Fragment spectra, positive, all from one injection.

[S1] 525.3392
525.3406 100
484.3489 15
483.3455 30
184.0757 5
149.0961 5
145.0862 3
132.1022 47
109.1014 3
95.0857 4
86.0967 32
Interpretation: Low-mass fragments fit 145.0862 C7H13O3+, 132.1022 C6H14NO2+, 109.1014 C8H13+, 95.0857 C7H11+, 86.0967 C5H12N+. Formula: undetermined. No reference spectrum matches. Eluted at 297 s.

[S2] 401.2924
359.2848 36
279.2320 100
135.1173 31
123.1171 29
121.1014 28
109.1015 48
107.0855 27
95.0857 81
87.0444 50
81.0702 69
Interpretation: Tentative composition C22H41O6+. Confidence 0.69. Eluted at 297 s.
Peak assignments: 81.0702 C6H9+ | 87.0444 C4H7O2+ | 95.0857 C7H11+ | 107.0855 C8H11+ | 109.1015 C8H13+ | 121.1014 C9H13+ | 123.1171 C9H15+ | 135.1173 C10H15+ | 279.2320 C18H31O2+

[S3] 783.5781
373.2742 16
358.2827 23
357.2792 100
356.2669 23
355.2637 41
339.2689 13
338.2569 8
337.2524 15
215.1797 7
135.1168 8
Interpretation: Tentatively CC(CCC(=O)O)C1CCC2C3C(O)CC4CC(OC(=O)CCC(C)C5CCC6C7C(O)CC8CC(O)CCC8(C)C7CC(O)C56C)CCC4(C)C3CCC12C or a related isomer (C48H78O8, [M+H]+). Confidence 0.51. Eluted at 300 s.
Peak assignments: 135.1168 C10H15+ | 215.1797 C16H23+ | 337.2524 C24H33O+ | 339.2689 C24H35O+ | 355.2637 C24H35O2+ | 357.2792 C24H37O2+ | 373.2742 C24H37O3+
Candidates for C48H78O8 [M+H]+, with the chance of each: CC(CCC(=O)O)C1CCC2C3C(O)CC4CC(OC(=O)CCC(C)C5CCC6C7C(O)CC8CC(O)CCC8(C)C7CC(O)C56C)CCC4(C)C3CCC12C 0.38 | CC(CCC(=O)OC1CCC2(C)C(C1)CC(O)C1C2CC(O)C2(C)C(C(C)CCC(=O)O)CCC12)C1CCC2C3CCC4CC(O)CCC4(C)C3CC(O)C12C 0.10 | CC(CCC(=O)OC1CCC2(C)C(C1)CC(O)C1C2CC(O)C2(C)C(C(C)CCC(=O)O)CCC12)C1CCC2C3C(O)CC4CC(O)CCC4(C)C3CCC12C 0.07 | other 0.45

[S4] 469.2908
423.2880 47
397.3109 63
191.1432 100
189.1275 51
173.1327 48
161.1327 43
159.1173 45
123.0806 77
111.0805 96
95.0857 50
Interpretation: Tentative formulas, best first: C24H41N2O7+, score 0.87. If right, neutral C24H40N2O7, [M+H]+. Assuming C24H41N2O7+: peaks explained: 423.2880 C23H39N2O5+, 191.1432 C13H19O+, 189.1275 C13H17O+, 173.1327 C13H17+, 161.1327 C12H17+, 159.1173 C12H15+, 123.0806 C8H11O+, 111.0805 C7H11O+, 95.0857 C7H11+. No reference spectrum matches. Eluted at 301 s.

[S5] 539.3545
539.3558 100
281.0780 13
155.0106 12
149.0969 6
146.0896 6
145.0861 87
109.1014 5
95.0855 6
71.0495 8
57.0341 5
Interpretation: Low-mass fragments fit 149.0969 C10H13O+, 109.1014 C8H13+, 95.0855 C7H11+, 71.0495 C4H7O+, 57.0341 C3H5O+. Formula: undetermined. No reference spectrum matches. Eluted at 303 s.

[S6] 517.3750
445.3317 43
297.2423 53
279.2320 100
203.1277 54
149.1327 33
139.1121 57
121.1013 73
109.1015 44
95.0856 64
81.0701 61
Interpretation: Likely formula C28H52O8 ([M+H]+, ion C28H53O8+). Likely class: Fatty Acyls. A better scan would help confirm this. Confidence 0.87. Eluted at 304 s.
Peak assignments: 81.0701 C6H9+ | 95.0856 C7H11+ | 109.1015 C8H13+ | 121.1013 C9H13+ | 139.1121 C9H15O+ | 149.1327 C11H17+ | 203.1277 C10H19O4+ | 279.2320 C18H31O2+ | 297.2423 C18H33O3+ | 445.3317 C28H45O4+ loss of H8O4

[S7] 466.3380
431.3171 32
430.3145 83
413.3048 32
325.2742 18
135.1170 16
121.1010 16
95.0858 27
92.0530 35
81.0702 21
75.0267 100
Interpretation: Likely formula C27H47NO3S ([M+H]+, ion C27H48NO3S+). A better scan would help confirm this. Confidence 0.79. Eluted at 304 s.
Peak assignments: 75.0267 C3H7S+ | 81.0702 C6H9+ | 92.0530 C3H10NS+ | 95.0858 C7H11+ | 121.1010 C9H13+ | 135.1170 C10H15+ | 325.2742 C20H37O3+ | 430.3145 C27H44NOS+ loss of 2 H2O
Candidates for C27H47NO3S [M+H]+, with the chance of each: CSCCNC(=O)CCC(C)C1CCC2C3CCC4CC(O)CCC4(C)C3CC(O)C12C 0.31 | CSCCNC(=O)CCC(C)C1CCC2C3C(O)CC4CC(O)CCC4(C)C3CCC12C 0.14 | other 0.55

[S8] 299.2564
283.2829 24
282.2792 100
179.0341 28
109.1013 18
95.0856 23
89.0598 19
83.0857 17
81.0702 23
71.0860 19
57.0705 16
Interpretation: Composition C18H35O3+; not identified further. Confidence 0.99. Eluted at 305 s.
Peak assignments: 57.0705 C4H9+ | 71.0860 C5H11+ | 81.0702 C6H9+ | 83.0857 C6H11+ | 95.0856 C7H11+ | 109.1013 C8H13+

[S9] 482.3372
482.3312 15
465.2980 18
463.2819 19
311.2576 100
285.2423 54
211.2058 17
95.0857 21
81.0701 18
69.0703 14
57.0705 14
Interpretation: Low-mass fragments fit 95.0857 C7H11+, 81.0701 C6H9+, 69.0703 C5H9+, 57.0705 C4H9+. Tentative formulas, best first: C29H44N3O3+, score 0.16. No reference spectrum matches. Eluted at 306 s.

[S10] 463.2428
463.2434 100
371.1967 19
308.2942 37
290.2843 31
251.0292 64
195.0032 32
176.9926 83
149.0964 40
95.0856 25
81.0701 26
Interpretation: Probably LPG O-14:1, C20H41O8P, as [M+Na]+. Confidence 0.78. Eluted at 307 s.
Peak assignments: 81.0701 C6H9+ | 95.0856 C7H11+ | 149.0964 C10H13O+ | 176.9926 C3H7NaO5P+ | 195.0032 C3H9NaO6P+ | 251.0292 C6H13NaO7P+ | 463.2434 precursor

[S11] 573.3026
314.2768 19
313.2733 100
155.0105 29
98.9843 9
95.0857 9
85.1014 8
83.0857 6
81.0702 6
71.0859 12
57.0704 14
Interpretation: Probably LPI 16:0, C25H49O12P, as [M+H]+. Confidence 0.78. Eluted at 310 s.
Peak assignments: 57.0704 C4H9+ | 71.0859 C5H11+ | 81.0702 C6H9+ | 83.0857 C6H11+ | 85.1014 C6H13+ | 95.0857 C7H11+ | 98.9843 H4O4P+ | 155.0105 C3H8O5P+ | 313.2733 C19H37O3+

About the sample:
Species: Mus musculus
Instrument: Q Exactive
Preparation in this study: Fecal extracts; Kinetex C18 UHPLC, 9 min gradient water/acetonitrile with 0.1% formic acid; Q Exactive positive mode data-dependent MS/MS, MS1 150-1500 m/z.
Strain: C57BL/6N
Material: feces
Method: C18 UHPLC, Q Exactive, positive mode
Title: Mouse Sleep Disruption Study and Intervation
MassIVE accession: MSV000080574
